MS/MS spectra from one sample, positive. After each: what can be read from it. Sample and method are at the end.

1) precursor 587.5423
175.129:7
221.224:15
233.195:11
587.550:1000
Ion formula C36H72N2NaO2+; adduct and structure open. This ion alone may not settle the call. It comes off at 3.2 min.

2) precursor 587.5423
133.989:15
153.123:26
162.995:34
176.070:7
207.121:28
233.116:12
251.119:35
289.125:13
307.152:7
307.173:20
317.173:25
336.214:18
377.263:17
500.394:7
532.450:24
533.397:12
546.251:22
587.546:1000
Ion formula C36H72N2NaO2+; adduct and structure open. This ion alone may not settle the call. It comes off at 3.2 min.

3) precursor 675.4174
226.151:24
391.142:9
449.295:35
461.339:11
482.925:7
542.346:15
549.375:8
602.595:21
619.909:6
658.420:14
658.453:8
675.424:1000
Tentative composition C40H60NaO7+. A better scan would help confirm this. It comes off at 3.2 min.

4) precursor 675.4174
67.054:28 C5H7+
83.048:31 C5H7O+
123.079:62
123.113:24
136.965:17
139.010:21
153.052:49 C6H10NaO3+
153.090:21 C9H13O2+
167.142:17 C11H19O+
193.100:19
227.140:24
247.172:57
271.089:26
358.249:18
367.125:16
377.262:25 C21H38NaO4+
407.148:16 C22H24NaO6+
675.420:1000 C40H60NaO7+ precursor
Tentative composition C40H60NaO7+. A better scan would help confirm this. (p = 0.75). It comes off at 3.2 min.

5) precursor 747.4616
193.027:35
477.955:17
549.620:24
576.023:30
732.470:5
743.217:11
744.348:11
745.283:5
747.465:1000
Tentative composition C40H68NaO11+. A better scan would help confirm this. It comes off at 3.2 min.

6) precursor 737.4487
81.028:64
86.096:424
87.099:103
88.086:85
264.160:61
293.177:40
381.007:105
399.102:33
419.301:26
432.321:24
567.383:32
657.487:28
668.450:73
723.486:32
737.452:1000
Small ions: 88.086 C3H10N3+, 86.096 C5H12N+. Commonly read as 86.096 (leucine or isoleucine immonium), though other structures fit. It comes off at 3.2 min.

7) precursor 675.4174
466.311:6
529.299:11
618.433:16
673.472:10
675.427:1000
Tentative composition C40H60NaO7+. A better scan would help confirm this. It comes off at 3.3 min.

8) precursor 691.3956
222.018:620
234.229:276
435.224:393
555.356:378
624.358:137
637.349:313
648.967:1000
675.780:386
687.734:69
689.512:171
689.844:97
Tentative composition C40H60KO7+. This ion alone may not settle the call. It comes off at 3.3 min.

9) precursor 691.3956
78.044:392
79.012:558
119.048:1000 C8H7O+
137.057:625
195.085:294 C7H15O6+
220.205:269
263.191:379
271.090:209 C18H16K+
408.133:617
435.245:625
436.236:626
437.239:240
453.238:240 C26H38KO4+
455.333:210
556.367:310
575.418:283 C37H60KO2+
633.542:232
634.482:519
Tentative composition C40H60KO7+. This ion alone may not settle the call. (p = 0.70). It comes off at 3.3 min.

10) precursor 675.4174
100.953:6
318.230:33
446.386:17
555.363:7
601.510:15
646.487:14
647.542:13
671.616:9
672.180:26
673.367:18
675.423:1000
Tentative composition C40H60NaO7+. A better scan would help confirm this. It comes off at 3.3 min.

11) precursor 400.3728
57.070:40
59.047:32
135.090:32
139.105:23
311.292:1000 C20H39O2+ (C4H11NO lost)
312.298:284
313.297:44
400.378:398 C24H50NO3+ precursor
Tentative composition C24H50NO3+. A better scan would help confirm this. (p = 0.87). It comes off at 3.3 min.
Possible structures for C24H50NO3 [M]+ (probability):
34% 2-hydroxyethyl-dimethyl-(2-octadecanoyloxyethyl)azanium, CCCCCCCCCCCCCCCCCC(=O)OCC[N+](C)(C)CCO
66% something else

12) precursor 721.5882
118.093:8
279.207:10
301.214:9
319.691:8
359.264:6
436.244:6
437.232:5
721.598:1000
Tentative composition C51H77O2+. A better scan would help confirm this. It comes off at 3.4 min.

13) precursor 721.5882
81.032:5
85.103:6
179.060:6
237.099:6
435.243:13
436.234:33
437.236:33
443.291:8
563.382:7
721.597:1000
Tentative composition C51H77O2+. A better scan would help confirm this. It comes off at 3.4 min.

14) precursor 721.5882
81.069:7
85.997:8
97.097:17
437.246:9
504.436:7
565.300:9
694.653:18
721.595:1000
Tentative composition C51H77O2+. It comes off at 3.4 min.

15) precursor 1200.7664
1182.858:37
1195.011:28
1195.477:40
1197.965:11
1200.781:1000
Tentative composition C73H108NaO12+. What was isolated is the M+1 isotope of that ion. It comes off at 3.4 min.

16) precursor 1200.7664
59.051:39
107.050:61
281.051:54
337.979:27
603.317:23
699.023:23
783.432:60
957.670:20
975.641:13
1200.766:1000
Likely Antioxidant 1010, CC(C)(C)c1cc(CCC(=O)OCC(COC(=O)CCc2cc(C(C)(C)C)c(O)c(C(C)(C)C)c2)(COC(=O)CCc2cc(C(C)(C)C)c(O)c(C(C)(C)C)c2)COC(=O)CCc2cc(C(C)(C)C)c(O)c(C(C)(C)C)c2)cc(C(C)(C)C)c1O (C73H108O12, [M+Na]+). Likely class: Carboxylic acids and derivatives. What was isolated is the M+1 isotope of that ion. (p = 0.83). It comes off at 3.4 min.

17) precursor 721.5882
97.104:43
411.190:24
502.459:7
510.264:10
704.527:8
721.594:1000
Tentative composition C51H77O2+. A better scan would help confirm this. It comes off at 3.4 min.

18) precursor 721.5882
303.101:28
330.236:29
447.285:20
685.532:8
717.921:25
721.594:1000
Tentative composition C51H77O2+. A better scan would help confirm this. It comes off at 3.4 min.

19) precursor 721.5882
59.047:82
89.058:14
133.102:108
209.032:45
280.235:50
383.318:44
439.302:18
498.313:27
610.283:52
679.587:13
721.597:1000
Tentative composition C51H77O2+. A better scan would help confirm this. It comes off at 3.4 min.

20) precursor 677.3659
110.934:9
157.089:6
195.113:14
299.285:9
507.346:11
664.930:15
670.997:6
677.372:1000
Tentative composition C41H49N4O5+. A better scan would help confirm this. It comes off at 3.4 min.

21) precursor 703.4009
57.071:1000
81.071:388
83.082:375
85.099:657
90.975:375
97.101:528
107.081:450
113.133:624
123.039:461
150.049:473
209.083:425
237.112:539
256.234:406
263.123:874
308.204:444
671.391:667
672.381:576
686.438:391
Small ions: 113.133 C8H17+, 97.101 C7H13+, 81.071 C6H9+, 57.071 C4H9+. It comes off at 3.5 min.

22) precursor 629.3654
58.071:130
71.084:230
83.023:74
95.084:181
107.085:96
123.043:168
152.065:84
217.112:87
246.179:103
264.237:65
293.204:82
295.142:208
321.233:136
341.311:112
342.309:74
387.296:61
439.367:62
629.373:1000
Tentative composition C38H55NaO4P+. This ion alone may not settle the call. It comes off at 3.5 min.

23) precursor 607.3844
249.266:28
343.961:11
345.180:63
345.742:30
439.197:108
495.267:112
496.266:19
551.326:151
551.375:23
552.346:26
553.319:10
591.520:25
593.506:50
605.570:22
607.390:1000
Tentative composition C38H56O4P+. A better scan would help confirm this. It comes off at 3.5 min.

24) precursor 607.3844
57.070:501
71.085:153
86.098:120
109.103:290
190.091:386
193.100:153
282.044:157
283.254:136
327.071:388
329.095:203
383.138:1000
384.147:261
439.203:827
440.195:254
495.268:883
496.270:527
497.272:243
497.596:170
Small ions: 71.085 C5H11+, 57.070 C4H9+. It comes off at 3.5 min.

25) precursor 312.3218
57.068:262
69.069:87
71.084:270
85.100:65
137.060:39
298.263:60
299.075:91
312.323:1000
Tentative composition C20H42NO+. A better scan would help confirm this. It comes off at 3.5 min.

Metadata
Sample origin: Antarctic bacteria
Acquired on: Agilent QTOF
Study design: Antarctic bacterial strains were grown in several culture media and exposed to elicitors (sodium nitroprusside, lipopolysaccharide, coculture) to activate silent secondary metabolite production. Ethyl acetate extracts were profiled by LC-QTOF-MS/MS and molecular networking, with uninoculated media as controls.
Sample: medium: M1; treatment: sodium nitroprusside (SNP)
Data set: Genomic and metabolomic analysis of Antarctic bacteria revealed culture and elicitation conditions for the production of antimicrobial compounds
